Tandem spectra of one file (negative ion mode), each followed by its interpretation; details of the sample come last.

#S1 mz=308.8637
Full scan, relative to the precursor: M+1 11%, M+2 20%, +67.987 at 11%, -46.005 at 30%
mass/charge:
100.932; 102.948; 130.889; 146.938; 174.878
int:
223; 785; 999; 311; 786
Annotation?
Likely inorganic or metal-containing ion. Retention 11.7 min. CE 30.

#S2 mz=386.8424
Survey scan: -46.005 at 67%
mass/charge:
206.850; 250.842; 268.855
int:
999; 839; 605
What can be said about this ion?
Likely inorganic or metal-containing ion. Retention 11.6 min. CE 30.

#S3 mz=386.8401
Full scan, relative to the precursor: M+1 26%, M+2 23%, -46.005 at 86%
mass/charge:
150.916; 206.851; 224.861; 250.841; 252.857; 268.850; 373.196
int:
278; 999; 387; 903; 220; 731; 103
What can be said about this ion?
Likely inorganic or metal-containing ion. Retention 11.7 min. CE 30.

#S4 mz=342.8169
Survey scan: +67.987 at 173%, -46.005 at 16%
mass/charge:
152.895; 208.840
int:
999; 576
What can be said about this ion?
Likely inorganic or metal-containing ion. This scan alone may not settle the call. Retention 11.7 min. CE 30.

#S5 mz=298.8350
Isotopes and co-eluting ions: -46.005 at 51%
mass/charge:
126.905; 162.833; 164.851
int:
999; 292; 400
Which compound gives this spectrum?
Likely inorganic or metal-containing ion. Retention 11.6 min. CE 30.

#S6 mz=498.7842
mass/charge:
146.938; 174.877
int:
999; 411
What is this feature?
Likely inorganic or metal-containing ion. This scan alone may not settle the call. Retention 11.7 min. CE 30.

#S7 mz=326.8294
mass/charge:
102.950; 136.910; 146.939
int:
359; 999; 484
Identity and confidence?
Likely inorganic or metal-containing ion. This scan alone may not settle the call. Retention 11.7 min. CE 30.

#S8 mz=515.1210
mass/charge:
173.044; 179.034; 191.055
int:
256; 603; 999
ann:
C7H9O5-; C9H7O4-; C7H11O6-
Annotation?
[M-H]- of C25H24O12: Isochlorogenic acid A, O=C(C=Cc1ccc(O)c(O)c1)OC1CC(O)(C(=O)O)CC(OC(=O)C=Cc2ccc(O)c(O)c2)C1O, or an isomer much like it. Retention 11.4 min. CE 30.
Candidates for C25H24O12 [M-H]-, with the chance of each: Isochlorogenic acid A, O=C(C=Cc1ccc(O)c(O)c1)OC1CC(O)(C(=O)O)CC(OC(=O)C=Cc2ccc(O)c(O)c2)C1O (0.16); Cynarin, O=C(C=Cc1ccc(O)c(O)c1)OC1CC(OC(=O)C=Cc2ccc(O)c(O)c2)(C(=O)O)CC(O)C1O (0.16); 3,4-di-O-caffeoylquinic acid, O=C(C=Cc1ccc(O)c(O)c1)OC1CC(O)(C(=O)O)CC(O)C1OC(=O)C=Cc1ccc(O)c(O)c1 (0.13); O=C(C=Cc1ccc(O)c(O)c1)OC1CC(OC(=O)C=Cc2ccc(O)c(O)c2)C(O)C(O)(C(=O)O)C1 (0.06); 1,4-Dicaffeoylquinic acid, O=C(C=Cc1ccc(O)c(O)c1)OC1C(O)CC(OC(=O)C=Cc2ccc(O)c(O)c2)(C(=O)O)CC1O (0.05); not listed (0.44)

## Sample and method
Source: Ipomoea batatas
MS platform: Shimadzu LCMS-9030
Strain: Blesbok
Material: leaves
Method: reversed-phase C18, negative mode, Shimadzu LCMS-9030 qTOF
Extract: 80% methanol
Run details: sample source: leaves Biological Replication; chromatography: Reversed phase; Shim pack Velox C18 (100 x 2.1 mm, 2.7 um)
Title: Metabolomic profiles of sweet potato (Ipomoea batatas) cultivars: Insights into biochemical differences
